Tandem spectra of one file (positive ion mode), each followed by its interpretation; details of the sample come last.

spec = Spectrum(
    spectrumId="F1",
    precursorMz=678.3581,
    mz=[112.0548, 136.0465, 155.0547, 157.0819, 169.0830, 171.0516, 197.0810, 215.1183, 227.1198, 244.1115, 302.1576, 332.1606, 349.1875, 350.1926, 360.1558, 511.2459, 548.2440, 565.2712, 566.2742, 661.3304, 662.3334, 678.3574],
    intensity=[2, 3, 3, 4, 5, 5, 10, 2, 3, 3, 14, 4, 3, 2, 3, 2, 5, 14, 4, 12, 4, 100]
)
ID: Precursor loses NH3 to 661.3304. Retention 2.1 min.

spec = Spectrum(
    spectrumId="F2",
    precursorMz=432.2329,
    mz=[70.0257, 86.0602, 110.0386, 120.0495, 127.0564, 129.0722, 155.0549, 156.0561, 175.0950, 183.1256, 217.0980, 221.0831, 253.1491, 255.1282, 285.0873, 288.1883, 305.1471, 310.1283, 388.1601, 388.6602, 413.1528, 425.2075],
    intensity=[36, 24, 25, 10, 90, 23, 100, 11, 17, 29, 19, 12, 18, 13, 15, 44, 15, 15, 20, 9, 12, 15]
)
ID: Low-mass fragments fit 86.0602 C4H8NO+. Retention 2.2 min.

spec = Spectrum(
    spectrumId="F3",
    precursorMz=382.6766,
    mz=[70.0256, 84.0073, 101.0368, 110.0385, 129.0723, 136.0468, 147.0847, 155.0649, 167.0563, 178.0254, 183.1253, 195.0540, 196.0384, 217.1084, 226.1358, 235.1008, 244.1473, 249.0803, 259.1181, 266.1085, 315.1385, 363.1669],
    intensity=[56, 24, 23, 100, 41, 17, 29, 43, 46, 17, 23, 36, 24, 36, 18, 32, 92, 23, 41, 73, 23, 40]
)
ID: Low-mass fragments fit 84.0073 C3H2NO2+. Retention 2.2 min.

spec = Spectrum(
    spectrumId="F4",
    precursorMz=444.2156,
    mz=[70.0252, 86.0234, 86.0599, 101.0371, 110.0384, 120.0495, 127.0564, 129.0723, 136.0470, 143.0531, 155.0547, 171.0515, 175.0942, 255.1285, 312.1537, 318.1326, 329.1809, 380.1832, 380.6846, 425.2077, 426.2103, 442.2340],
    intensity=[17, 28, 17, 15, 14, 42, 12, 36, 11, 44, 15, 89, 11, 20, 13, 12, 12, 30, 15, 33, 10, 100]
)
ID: Low-mass fragments fit 86.0599 C4H8NO+, 86.0234 C3H4NO2+. Retention 2.2 min.

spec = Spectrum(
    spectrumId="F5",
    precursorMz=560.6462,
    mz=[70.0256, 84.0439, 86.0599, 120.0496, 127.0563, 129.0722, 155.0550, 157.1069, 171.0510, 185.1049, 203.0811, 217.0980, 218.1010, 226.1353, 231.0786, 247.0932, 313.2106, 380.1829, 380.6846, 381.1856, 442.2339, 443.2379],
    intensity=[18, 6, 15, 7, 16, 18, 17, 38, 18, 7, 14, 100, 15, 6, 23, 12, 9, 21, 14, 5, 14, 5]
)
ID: Low-mass fragments fit 86.0599 C4H8NO+, 84.0439 C4H6NO+. Retention 2.2 min.

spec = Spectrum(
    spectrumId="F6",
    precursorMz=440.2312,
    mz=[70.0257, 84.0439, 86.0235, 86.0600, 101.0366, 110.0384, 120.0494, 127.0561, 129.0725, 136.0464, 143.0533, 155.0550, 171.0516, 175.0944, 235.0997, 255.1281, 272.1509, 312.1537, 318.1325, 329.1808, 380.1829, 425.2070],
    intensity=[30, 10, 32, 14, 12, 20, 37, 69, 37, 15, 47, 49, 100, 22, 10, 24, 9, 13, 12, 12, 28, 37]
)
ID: Low-mass fragments fit 86.0600 C4H8NO+, 86.0235 C3H4NO2+, 84.0439 C4H6NO+. Retention 2.2 min.

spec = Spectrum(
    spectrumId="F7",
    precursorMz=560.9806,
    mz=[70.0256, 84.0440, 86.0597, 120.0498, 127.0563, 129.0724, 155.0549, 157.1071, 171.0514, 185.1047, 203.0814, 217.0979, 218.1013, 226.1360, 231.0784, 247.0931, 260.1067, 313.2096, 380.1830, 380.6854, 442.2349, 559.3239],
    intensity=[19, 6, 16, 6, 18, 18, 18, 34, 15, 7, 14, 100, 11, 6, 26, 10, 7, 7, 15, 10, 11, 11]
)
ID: Low-mass fragments fit 86.0597 C4H8NO+, 84.0440 C4H6NO+. Retention 2.2 min.

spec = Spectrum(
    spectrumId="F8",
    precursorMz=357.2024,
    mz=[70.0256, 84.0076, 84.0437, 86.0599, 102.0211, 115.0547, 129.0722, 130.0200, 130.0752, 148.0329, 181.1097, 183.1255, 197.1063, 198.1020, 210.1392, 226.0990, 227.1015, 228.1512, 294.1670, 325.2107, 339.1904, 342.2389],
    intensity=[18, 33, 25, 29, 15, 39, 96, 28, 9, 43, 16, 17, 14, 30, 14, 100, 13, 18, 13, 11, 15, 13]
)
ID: Precursor loses H2O to 339.1904. Low-mass fragments fit 115.0547 C9H7+, 86.0599 C4H8NO+, 84.0437 C4H6NO+, 84.0076 C3H2NO2+. Possible markers: 84.0437 (glutamate or glutamine fragment). Retention 2.3 min.

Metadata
Source: Paenibacillus
Acquired on: impact HD
Time: 48 h
Material: bacterial culture extract
Medium: BHI
Title: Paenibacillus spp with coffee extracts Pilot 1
Keywords: Paenibacillus, Coffee
